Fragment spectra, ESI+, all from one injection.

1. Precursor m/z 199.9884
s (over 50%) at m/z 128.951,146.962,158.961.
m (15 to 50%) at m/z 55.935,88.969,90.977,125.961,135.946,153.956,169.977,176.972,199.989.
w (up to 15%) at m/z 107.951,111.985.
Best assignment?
Probably not a sample metabolite as such: iron adduct ion, FeC5H8N2O3+. Confidence 0.93. RT = 4.4 min

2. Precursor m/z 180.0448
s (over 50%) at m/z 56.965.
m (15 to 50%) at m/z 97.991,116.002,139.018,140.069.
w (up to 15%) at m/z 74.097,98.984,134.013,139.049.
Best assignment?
Probably not a sample metabolite as such: calcium adduct ion, CaC6H10N3O+. Confidence 0.73. RT = 4.6 min

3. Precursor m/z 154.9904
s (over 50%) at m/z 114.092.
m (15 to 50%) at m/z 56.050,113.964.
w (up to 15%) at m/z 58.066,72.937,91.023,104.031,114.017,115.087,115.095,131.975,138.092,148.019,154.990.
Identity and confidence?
No formula scored well. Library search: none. RT = 3.7 min

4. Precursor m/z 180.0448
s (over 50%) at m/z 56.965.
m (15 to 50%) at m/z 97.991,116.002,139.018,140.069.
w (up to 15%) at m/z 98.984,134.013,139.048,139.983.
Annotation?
Probably not a sample metabolite as such: calcium adduct ion, CaC6H10N3O+. Confidence 0.73. RT = 3.7 min

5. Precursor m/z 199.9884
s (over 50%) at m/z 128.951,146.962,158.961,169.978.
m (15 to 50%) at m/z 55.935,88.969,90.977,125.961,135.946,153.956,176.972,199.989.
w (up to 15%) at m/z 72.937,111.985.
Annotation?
Reads as inorganic or metal-containing ion. Confidence 0.80. RT = 4.0 min

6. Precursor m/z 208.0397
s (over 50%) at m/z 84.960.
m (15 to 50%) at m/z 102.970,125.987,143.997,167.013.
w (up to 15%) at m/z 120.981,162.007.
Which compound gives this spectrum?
Probably not a sample metabolite as such: calcium adduct ion, CaC7H10N3O2+. Confidence 0.60. RT = 4.0 min

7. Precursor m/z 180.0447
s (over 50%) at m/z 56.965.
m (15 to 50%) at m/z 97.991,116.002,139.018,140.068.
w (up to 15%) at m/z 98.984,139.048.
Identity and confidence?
Probably not a sample metabolite as such: calcium adduct ion, CaC6H10N3O+. Confidence 0.73. RT = 4.4 min

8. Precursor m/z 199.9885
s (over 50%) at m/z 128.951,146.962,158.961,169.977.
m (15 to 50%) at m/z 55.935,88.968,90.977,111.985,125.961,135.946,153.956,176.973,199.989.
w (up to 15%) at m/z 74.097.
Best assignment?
Probably not a sample metabolite as such: iron adduct ion, FeC5H8N2O3+. Confidence 0.93. RT = 4.6 min

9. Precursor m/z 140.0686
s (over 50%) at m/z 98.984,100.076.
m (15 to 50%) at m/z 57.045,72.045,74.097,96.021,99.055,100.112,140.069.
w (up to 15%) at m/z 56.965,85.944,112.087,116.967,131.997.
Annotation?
Ion formula probably C5H11NNaO2+. Much of the strong signal is not assigned to this ion. RT = 3.6 min

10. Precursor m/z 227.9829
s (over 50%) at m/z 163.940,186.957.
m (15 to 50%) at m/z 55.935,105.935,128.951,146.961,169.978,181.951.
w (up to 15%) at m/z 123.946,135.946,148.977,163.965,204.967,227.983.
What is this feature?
Reads as inorganic or metal-containing ion. Confidence 0.80. RT = 4.6 min

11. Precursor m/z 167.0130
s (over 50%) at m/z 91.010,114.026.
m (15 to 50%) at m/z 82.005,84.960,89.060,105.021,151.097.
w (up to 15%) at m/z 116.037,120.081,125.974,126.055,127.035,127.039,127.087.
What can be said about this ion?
No formula scored well. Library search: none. RT = 4.5 min

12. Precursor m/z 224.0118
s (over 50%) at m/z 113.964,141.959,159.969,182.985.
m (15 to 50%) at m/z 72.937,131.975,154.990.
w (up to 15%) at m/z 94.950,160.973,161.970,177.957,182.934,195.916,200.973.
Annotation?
Reads as inorganic or metal-containing ion. Confidence 0.80. RT = 4.3 min

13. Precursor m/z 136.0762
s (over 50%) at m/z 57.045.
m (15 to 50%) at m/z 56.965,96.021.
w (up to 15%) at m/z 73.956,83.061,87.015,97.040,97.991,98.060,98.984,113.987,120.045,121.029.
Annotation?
Ion formula probably C8H10NO+. This scan alone may not settle the call. Much of the strong signal is not assigned to this ion. RT = 4.1 min

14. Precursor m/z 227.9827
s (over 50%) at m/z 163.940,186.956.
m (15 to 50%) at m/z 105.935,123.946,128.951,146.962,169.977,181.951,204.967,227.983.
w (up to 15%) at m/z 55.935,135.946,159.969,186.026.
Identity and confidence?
Reads as inorganic or metal-containing ion. Confidence 0.80. RT = 4.2 min

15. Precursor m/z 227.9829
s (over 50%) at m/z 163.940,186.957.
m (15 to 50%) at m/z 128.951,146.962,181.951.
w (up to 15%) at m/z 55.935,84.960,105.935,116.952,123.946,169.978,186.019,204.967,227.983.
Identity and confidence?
Reads as inorganic or metal-containing ion. Confidence 0.80. RT = 3.9 min

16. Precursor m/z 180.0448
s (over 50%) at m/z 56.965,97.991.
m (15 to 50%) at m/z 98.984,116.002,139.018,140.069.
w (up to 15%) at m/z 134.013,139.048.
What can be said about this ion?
Probably not a sample metabolite as such: calcium adduct ion, CaC6H10N3O+. Confidence 0.73. RT = 4.2 min

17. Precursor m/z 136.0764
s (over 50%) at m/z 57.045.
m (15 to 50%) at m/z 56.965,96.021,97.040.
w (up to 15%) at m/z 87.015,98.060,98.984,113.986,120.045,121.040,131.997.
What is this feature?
No formula scored well. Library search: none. RT = 4.3 min

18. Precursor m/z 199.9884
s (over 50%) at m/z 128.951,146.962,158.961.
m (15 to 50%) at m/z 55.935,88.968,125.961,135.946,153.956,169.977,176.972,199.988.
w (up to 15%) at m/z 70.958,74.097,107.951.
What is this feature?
Reads as inorganic or metal-containing ion. Confidence 0.80. RT = 3.7 min

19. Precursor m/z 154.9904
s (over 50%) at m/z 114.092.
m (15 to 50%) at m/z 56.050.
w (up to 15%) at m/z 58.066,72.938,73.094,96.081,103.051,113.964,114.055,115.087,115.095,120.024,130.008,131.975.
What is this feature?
No formula scored well. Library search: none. RT = 4.5 min

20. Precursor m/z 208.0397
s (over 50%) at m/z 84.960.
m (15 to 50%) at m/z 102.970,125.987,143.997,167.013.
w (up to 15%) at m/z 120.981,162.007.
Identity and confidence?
Probably not a sample metabolite as such: calcium adduct ion, CaC7H10N3O2+. Confidence 0.60. RT = 4.2 min

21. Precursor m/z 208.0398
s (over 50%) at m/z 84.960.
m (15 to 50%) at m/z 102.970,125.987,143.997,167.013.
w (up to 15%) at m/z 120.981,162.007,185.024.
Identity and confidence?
Probably not a sample metabolite as such: calcium adduct ion, CaC7H10N3O2+. Confidence 0.60. RT = 4.6 min

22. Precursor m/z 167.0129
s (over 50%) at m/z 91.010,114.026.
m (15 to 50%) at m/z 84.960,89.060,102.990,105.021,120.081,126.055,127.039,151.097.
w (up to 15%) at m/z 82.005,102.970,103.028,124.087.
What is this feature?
No formula scored well. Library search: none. RT = 4.2 min

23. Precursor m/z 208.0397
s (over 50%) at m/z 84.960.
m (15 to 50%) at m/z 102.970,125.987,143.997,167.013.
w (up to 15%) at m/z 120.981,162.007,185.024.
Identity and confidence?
Probably not a sample metabolite as such: calcium adduct ion, CaC7H10N3O2+. Confidence 0.60. RT = 3.9 min

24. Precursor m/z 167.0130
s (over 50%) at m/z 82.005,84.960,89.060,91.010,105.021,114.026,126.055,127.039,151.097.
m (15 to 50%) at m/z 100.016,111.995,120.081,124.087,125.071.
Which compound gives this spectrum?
No formula scored well. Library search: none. RT = 4.0 min

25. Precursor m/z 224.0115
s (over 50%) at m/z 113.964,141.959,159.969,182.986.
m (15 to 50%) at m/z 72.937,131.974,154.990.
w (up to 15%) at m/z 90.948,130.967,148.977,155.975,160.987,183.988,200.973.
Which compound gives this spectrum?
Reads as inorganic or metal-containing ion. Confidence 0.80. RT = 3.9 min

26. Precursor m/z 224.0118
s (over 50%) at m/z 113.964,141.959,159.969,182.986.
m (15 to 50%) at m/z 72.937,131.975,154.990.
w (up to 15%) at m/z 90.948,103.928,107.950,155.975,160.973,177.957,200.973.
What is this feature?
Reads as inorganic or metal-containing ion. Confidence 0.80. RT = 4.4 min

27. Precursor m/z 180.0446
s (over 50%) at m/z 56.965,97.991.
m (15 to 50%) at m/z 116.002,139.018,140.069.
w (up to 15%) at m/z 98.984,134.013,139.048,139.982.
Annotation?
Probably not a sample metabolite as such: calcium adduct ion, CaC6H10N3O+. Confidence 0.73. RT = 3.9 min

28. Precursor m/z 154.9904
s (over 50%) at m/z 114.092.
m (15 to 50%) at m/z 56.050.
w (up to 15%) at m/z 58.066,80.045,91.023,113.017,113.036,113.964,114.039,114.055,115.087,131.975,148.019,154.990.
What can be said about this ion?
No formula scored well. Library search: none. RT = 4.2 min

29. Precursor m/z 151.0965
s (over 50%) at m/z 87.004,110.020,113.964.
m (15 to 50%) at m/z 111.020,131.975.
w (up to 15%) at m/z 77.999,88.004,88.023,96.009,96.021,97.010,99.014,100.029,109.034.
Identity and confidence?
Ion formula probably C6H15O4+. Much of the strong signal is not assigned to this ion. RT = 3.9 min

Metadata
Organism: Staphylococcus aureus
Acquired on: Q Exactive
Study design: Exometabolomics of Staphylococcus aureus USA300 grown in two media, RPMI with 10% LB and cation-adjusted Mueller-Hinton broth.
Preparation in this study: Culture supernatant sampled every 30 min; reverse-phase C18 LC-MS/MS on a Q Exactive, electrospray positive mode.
Run details: strain: USA300; medium: cation-adjusted Mueller-Hinton broth; time: 210 min; material: culture supernatant; method: C18 reverse phase, positive ESI, Q Exactive
Data set: U01 Staphylococcus Aureus USA300 Orbitrap Tandem MS
Keywords: RPMI, CA-MHB, Exometabolomics
